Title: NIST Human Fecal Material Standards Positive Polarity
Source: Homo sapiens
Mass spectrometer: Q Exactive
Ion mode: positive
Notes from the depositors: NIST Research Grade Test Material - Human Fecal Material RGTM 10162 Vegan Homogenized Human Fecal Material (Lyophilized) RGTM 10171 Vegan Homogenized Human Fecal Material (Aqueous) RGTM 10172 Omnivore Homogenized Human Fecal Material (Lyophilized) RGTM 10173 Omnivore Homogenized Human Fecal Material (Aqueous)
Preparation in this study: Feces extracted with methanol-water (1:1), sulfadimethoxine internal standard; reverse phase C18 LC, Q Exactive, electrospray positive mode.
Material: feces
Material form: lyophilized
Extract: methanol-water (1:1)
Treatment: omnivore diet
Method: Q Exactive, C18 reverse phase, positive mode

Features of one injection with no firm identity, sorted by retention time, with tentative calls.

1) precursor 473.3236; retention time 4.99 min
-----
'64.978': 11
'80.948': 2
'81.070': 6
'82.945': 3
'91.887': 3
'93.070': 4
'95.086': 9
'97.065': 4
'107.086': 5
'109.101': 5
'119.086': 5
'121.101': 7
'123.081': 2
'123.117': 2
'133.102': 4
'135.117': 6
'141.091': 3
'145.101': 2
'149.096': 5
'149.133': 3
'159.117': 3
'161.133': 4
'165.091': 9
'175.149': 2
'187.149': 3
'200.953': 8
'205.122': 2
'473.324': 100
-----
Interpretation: Composition C27H46NaO5+; not identified further. Likely class: Steroids and steroid derivatives. This ion alone may not settle the call. (p = 0.97).
Fragment ions: 81.070: C6H9+ | 93.070: C7H9+ | 95.086: C7H11+ | 97.065: C6H9O+ | 107.086: C8H11+ | 109.101: C8H13+ | 119.086: C9H11+ | 121.101: C9H13+ | 123.081: C8H11O+ | 123.117: C9H15+ | 133.102: C10H13+ | 135.117: C10H15+ | 141.091: C8H13O2+ | 145.101: C11H13+ | 149.096: C10H13O+ | 149.133: C11H17+ | 159.117: C12H15+ | 161.133: C12H17+ | 165.091: C10H13O2+ | 175.149: C13H19+ | 187.149: C14H19+ | 205.122: C13H17O2+ | 473.324: precursor

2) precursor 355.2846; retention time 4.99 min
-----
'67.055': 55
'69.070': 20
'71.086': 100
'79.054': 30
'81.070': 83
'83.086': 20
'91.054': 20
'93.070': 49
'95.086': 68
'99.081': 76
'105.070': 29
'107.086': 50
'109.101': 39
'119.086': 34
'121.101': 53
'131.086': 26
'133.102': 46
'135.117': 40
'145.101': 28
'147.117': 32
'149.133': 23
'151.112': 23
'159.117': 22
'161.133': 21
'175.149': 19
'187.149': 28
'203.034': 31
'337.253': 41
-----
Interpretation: A weak lead: MG 18:2, C21H38O4, [M+H]+. (p = 0.56).
Fragment ions: 67.055: C5H7+ | 69.070: C5H9+ | 71.086: C5H11+ | 79.054: C6H7+ | 81.070: C6H9+ | 83.086: C6H11+ | 91.054: C7H7+ | 93.070: C7H9+ | 95.086: C7H11+ | 99.081: C6H11O+ | 105.070: C8H9+ | 107.086: C8H11+ | 109.101: C8H13+ | 119.086: C9H11+ | 121.101: C9H13+ | 131.086: C10H11+ | 133.102: C10H13+ | 135.117: C10H15+ | 145.101: C11H13+ | 147.117: C11H15+ | 149.133: C11H17+ | 151.112: C10H15O+ | 159.117: C12H15+ | 161.133: C12H17+ | 175.149: C13H19+ | 187.149: C14H19+

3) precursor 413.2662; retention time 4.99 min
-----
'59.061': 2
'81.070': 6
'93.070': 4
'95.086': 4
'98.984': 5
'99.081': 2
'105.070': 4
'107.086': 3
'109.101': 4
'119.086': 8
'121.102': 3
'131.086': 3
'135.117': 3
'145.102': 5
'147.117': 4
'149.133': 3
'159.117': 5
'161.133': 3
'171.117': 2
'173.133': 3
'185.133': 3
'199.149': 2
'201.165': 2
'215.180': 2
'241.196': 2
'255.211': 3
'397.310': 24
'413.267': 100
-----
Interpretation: C24H38NaO4+; most likely C24H38O4 as [M+Na]+. No structure assigned. (p = 0.83).
Ranked candidates for C24H38O4 [M+Na]+: Apocholic acid, CC(CCC(=O)O)C1CCC2=C3CCC4CC(O)CCC4(C)C3CC(O)C21C (27%) | 7alpha-hydroxy-3-oxo-5beta-cholan-24-oate, CC(CCC(=O)O)C1CCC2C3C(O)CC4CC(=O)CCC4(C)C3CCC12C (18%) | CC(CCC(=O)O)C1CCC2C3CC(=O)C4CC(O)CCC4(C)C3CCC12C (12%) | not listed (43%)
Fragment ions: 81.070: C6H9+ | 93.070: C7H9+ | 95.086: C7H11+ | 99.081: C6H11O+ | 105.070: C8H9+ | 107.086: C8H11+ | 109.101: C8H13+ | 119.086: C9H11+ | 121.102: C9H13+ | 131.086: C10H11+ | 135.117: C10H15+ | 145.102: C11H13+ | 147.117: C11H15+ | 149.133: C11H17+ | 159.117: C12H15+ | 161.133: C12H17+ | 171.117: C13H15+ | 173.133: C13H17+ | 185.133: C14H17+ | 199.149: C15H19+ | 201.165: C15H21+ | 215.180: C16H23+ | 241.196: C18H25+ | 255.211: C19H27+ | 413.267: precursor

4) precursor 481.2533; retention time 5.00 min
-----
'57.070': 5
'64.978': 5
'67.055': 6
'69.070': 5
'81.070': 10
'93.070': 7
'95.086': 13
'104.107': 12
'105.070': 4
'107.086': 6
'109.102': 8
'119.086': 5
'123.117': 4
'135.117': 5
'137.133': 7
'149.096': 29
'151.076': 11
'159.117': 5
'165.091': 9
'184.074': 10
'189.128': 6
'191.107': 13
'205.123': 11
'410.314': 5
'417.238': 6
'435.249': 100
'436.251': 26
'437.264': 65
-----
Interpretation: Neutral losses: CO2 to 437.264, CH2O2 to 435.249. Small ions: 149.096 C10H13O+, 137.133 C10H17+, 135.117 C10H15+, 119.086 C9H11+, 109.102 C8H13+, 107.086 C8H11+, 104.107 C5H14NO+, 95.086 C7H11+, 93.070 C7H9+, 81.070 C6H9+, 69.070 C5H9+, 67.055 C5H7+, 57.070 C4H9+. Ranked ion formulas (unconfirmed): C24H37N2O8+ (93% of fragment height). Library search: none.

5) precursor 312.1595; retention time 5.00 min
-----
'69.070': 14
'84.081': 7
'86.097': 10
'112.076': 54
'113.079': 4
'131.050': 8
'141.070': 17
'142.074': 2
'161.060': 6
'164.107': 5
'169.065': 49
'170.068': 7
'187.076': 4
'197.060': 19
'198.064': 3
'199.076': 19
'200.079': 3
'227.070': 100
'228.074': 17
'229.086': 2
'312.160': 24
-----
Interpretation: Likely Piperettine, O=C(C=CC=CC=Cc1ccc2c(c1)OCO2)N1CCCCC1 (C19H21NO3, [M+H]+). (p = 0.72).
Ranked candidates for C19H21NO3 [M+H]+: Piperettine, O=C(C=CC=CC=Cc1ccc2c(c1)OCO2)N1CCCCC1 (72%) | not listed (28%)
Fragment ions: 69.070: C5H9+ | 84.081: C5H10N+ tetrahydropyridinium (piperidine type) | 86.097: C5H12N+ from *N1CCCCC1 | 112.076: C6H10NO+ from *C(=O)N1CCCCC1 | 131.050: C9H7O+ | 141.070: C11H9+ | 161.060: C10H9O2+ | 164.107: C10H14NO+ from *C=CC=CC(=O)N1CCCCC1 | 169.065: C12H9O+ | 187.076: C12H11O2+ | 197.060: C13H9O2+ | 199.076: C13H11O2+ from *C=CC=CC=Cc1ccc2c(c1)OCO2 | 227.070: C14H11O3+ from *C(=O)C=CC=CC=Cc1ccc2c(c1)OCO2 | 312.160: precursor

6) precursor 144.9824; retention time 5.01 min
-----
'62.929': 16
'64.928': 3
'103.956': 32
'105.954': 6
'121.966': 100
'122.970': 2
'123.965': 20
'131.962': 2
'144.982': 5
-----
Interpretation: Reads as inorganic or metal-containing ion. (p = 0.80)

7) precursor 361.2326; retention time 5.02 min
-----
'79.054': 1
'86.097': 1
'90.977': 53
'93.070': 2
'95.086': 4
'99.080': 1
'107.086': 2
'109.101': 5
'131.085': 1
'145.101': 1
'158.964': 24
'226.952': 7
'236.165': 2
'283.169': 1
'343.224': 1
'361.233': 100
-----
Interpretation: Small ions: 109.101 C8H13+, 95.086 C7H11+. Formula: undetermined. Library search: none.

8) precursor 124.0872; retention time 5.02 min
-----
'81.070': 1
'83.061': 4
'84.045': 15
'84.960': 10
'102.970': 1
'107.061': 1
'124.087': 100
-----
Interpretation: Best ion formula, uncertain: C6H10N3+.

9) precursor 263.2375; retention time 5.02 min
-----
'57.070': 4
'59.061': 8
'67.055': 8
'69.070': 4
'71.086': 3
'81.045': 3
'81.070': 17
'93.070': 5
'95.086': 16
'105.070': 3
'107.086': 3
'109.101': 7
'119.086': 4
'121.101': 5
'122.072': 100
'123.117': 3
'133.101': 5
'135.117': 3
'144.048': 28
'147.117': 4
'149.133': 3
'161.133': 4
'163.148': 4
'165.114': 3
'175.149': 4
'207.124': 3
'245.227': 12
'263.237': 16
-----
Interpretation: Composition C18H31O+; not identified further.

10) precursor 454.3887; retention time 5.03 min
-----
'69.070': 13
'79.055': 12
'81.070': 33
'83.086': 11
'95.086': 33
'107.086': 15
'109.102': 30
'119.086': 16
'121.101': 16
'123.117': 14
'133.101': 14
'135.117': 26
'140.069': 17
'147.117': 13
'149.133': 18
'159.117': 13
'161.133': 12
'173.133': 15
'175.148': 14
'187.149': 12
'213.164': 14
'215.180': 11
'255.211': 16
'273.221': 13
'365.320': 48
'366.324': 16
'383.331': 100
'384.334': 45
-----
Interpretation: Likely 5beta-cholestane-3alpha,7alpha,12alpha,26-tetrol, CC(CO)CCCC(C)C1CCC2C3C(O)CC4CC(O)CCC4(C)C3CC(O)C12C or a close isomer (C27H48O4, [M+NH4]+). (p = 0.85).
Ranked candidates for C27H48O4 [M+NH4]+: Cholestane-3,7,12,25-tetrol, CC(CCCC(C)(C)O)C1CCC2C3C(O)CC4CC(O)CCC4(C)C3CC(O)C12C (11%) | 5beta-cholestane-3alpha,7alpha,12alpha,26-tetrol, CC(CO)CCCC(C)C1CCC2C3C(O)CC4CC(O)CCC4(C)C3CC(O)C12C (8%) | 5beta-cholestane-3alpha,7alpha,12alpha,24-tetrol, CC(C)C(O)CCC(C)C1CCC2C3C(O)CC4CC(O)CCC4(C)C3CC(O)C12C (5%) | 5beta-Cholestane-3alpha,7alpha,12alpha,23-tetrol, CC(C)CC(O)CC(C)C1CCC2C3C(O)CC4CC(O)CCC4(C)C3CC(O)C12C (3%) | not listed (73%)
Fragment ions: 69.070: C5H9+ | 79.055: C6H7+ | 81.070: C6H9+ | 83.086: C6H11+ | 95.086: C7H11+ | 107.086: C8H11+ | 109.102: C8H13+ | 119.086: C9H11+ | 121.101: C9H13+ | 123.117: C9H15+ | 133.101: C10H13+ | 135.117: C10H15+ | 147.117: C11H15+ | 149.133: C11H17+ | 159.117: C12H15+ | 161.133: C12H17+ | 173.133: C13H17+ | 175.148: C13H19+ | 187.149: C14H19+ | 213.164: C16H21+ | 215.180: C16H23+ | 365.320: C27H41+ | 383.331: C27H43O+

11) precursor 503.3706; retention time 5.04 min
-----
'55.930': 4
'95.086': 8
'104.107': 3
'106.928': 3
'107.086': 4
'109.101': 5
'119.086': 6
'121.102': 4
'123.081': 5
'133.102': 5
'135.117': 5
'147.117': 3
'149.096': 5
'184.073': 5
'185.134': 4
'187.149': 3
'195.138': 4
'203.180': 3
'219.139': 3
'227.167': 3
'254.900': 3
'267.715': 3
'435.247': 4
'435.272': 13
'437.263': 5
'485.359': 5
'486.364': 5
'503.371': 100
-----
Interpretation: Small ions: 149.096 C10H13O+, 147.117 C11H15+, 135.117 C10H15+, 133.102 C10H13+, 123.081 C8H11O+, 121.102 C9H13+, 119.086 C9H11+, 109.101 C8H13+, 107.086 C8H11+, 104.107 C5H14NO+, 95.086 C7H11+. Often a marker: 104.107 (choline); isomers are possible. Formula: undetermined. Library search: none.

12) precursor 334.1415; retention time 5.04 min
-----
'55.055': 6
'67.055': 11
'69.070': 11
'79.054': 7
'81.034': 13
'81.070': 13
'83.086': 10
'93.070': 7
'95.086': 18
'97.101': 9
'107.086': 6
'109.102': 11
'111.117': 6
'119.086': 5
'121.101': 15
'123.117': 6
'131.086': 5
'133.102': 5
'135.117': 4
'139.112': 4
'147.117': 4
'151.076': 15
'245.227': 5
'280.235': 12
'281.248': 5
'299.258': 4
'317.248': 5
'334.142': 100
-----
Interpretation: Small ions: 147.117 C11H15+, 139.112 C9H15O+, 135.117 C10H15+, 133.102 C10H13+, 131.086 C10H11+, 123.117 C9H15+, 121.101 C9H13+, 119.086 C9H11+, 111.117 C8H15+, 109.102 C8H13+, 107.086 C8H11+, 97.101 C7H13+, 95.086 C7H11+, 93.070 C7H9+, 83.086 C6H11+, 81.070 C6H9+, 81.034 C5H5O+, 79.054 C6H7+, 69.070 C5H9+, 67.055 C5H7+, 55.055 C4H7+. Formula: undetermined. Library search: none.

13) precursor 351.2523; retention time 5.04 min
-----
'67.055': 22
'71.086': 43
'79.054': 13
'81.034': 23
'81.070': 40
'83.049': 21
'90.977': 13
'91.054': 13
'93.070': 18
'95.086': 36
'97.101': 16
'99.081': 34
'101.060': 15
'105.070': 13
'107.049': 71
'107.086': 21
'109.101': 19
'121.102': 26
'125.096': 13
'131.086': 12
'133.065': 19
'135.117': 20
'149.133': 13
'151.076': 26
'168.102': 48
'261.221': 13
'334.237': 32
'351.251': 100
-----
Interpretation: Small ions: 149.133 C11H17+, 135.117 C10H15+, 131.086 C10H11+, 125.096 C8H13O+, 121.102 C9H13+, 109.101 C8H13+, 107.086 C8H11+, 107.049 C7H7O+, 105.070 C8H9+, 101.060 C5H9O2+, 99.081 C6H11O+, 97.101 C7H13+, 95.086 C7H11+, 93.070 C7H9+, 91.054 C7H7+, 83.049 C5H7O+, 81.070 C6H9+, 81.034 C5H5O+, 79.054 C6H7+, 71.086 C5H11+, 67.055 C5H7+. Often a marker: 91.054 (benzyl or tropylium); isomers are possible. Formula: undetermined. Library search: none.

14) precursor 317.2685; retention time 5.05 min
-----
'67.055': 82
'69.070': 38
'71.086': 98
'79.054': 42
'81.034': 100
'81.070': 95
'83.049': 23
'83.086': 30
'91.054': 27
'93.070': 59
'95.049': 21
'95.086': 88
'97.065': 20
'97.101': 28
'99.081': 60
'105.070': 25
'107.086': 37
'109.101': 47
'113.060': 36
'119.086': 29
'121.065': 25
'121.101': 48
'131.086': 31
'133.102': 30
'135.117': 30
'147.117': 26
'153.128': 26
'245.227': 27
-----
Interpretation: Likely 9,10-Dihydroxystearic acid, CCCCCCCCC(O)C(O)CCCCCCCC(=O)O or a close isomer (C18H36O4, [M+H]+). Likely class: Fatty Acyls. (p = 0.77).
Fragment ions: 67.055: C5H7+ | 69.070: C5H9+ | 71.086: C5H11+ | 79.054: C6H7+ | 81.034: C5H5O+ | 81.070: C6H9+ | 83.049: C5H7O+ | 83.086: C6H11+ | 91.054: C7H7+ | 93.070: C7H9+ | 95.049: C6H7O+ | 95.086: C7H11+ | 97.065: C6H9O+ | 97.101: C7H13+ | 99.081: C6H11O+ | 105.070: C8H9+ | 107.086: C8H11+ | 109.101: C8H13+ | 113.060: C6H9O2+ | 119.086: C9H11+ | 121.065: C8H9O+ | 121.101: C9H13+ | 131.086: C10H11+ | 133.102: C10H13+ | 135.117: C10H15+ | 147.117: C11H15+ | 153.128: C10H17O+ | 245.227: C18H29+

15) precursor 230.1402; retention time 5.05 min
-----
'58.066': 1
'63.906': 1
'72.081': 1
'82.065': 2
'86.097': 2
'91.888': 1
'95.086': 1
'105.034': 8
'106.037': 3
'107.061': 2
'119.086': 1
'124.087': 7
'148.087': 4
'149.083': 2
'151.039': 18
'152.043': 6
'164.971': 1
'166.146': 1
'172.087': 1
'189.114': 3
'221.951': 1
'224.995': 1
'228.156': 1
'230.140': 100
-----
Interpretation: Best ion formula, uncertain: C12H16N5+. This spectrum alone may not be enough to confirm it.

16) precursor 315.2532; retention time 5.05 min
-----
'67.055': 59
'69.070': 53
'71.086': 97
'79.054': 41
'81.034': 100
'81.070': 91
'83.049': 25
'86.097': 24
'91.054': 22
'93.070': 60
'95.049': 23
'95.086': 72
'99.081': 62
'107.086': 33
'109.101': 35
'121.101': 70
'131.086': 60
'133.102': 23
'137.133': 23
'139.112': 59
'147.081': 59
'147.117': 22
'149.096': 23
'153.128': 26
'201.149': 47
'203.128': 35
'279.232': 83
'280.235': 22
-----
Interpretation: Neutral losses: 2 H2O to 279.232. Small ions: 153.128 C10H17O+, 139.112 C9H15O+, 137.133 C10H17+, 109.101 C8H13+, 107.086 C8H11+, 99.081 C6H11O+, 95.086 C7H11+, 95.049 C6H7O+, 93.070 C7H9+, 91.054 C7H7+, 86.097 C5H12N+, 83.049 C5H7O+, 81.070 C6H9+, 81.034 C5H5O+, 79.054 C6H7+, 71.086 C5H11+, 69.070 C5H9+, 67.055 C5H7+. Often a marker: 91.054 (benzyl or tropylium), 86.097 (leucine or isoleucine immonium); isomers are possible. Formula: undetermined. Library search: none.

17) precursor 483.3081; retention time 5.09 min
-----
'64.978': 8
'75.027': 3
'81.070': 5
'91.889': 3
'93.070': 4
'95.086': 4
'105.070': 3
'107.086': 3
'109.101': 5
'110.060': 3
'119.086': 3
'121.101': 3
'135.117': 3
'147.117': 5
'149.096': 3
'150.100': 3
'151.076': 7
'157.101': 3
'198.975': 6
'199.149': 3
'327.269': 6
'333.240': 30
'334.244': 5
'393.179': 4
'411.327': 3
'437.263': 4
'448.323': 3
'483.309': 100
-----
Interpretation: Small ions: 157.101 C12H13+, 149.096 C10H13O+, 147.117 C11H15+, 135.117 C10H15+, 121.101 C9H13+, 119.086 C9H11+, 110.060 C6H8NO+, 109.101 C8H13+, 107.086 C8H11+, 105.070 C8H9+, 95.086 C7H11+, 93.070 C7H9+, 81.070 C6H9+. Formula: undetermined. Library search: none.

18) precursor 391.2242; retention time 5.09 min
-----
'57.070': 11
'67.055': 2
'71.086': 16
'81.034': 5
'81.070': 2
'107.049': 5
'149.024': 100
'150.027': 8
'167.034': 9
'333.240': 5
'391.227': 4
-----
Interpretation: Small ions: 81.034 C5H5O+, 71.086 C5H11+, 57.070 C4H9+. Formula: undetermined. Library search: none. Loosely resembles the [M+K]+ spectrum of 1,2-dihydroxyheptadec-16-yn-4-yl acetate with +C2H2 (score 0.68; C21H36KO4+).

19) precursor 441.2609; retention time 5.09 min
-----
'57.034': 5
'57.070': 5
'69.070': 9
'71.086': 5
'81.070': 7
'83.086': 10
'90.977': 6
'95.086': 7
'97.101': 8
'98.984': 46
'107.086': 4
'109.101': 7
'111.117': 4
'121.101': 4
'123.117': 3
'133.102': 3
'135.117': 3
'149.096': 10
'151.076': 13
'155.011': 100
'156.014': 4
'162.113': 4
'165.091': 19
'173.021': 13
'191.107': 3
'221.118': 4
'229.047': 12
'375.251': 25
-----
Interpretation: A weak lead: LPG O-14:1, C20H41O8P, [M+H]+. (p = 0.53).
Fragment ions: 57.034: C3H5O+ | 57.070: C4H9+ | 69.070: C5H9+ | 71.086: C5H11+ | 81.070: C6H9+ | 83.086: C6H11+ | 95.086: C7H11+ | 97.101: C7H13+ | 98.984: H4O4P+ | 107.086: C8H11+ | 109.101: C8H13+ | 111.117: C8H15+ | 121.101: C9H13+ | 149.096: C10H13O+ | 151.076: C9H11O2+ | 155.011: C3H8O5P+ | 165.091: C10H13O2+ | 173.021: C3H10O6P+ | 221.118: C13H17O3+ | 229.047: C6H14O7P+
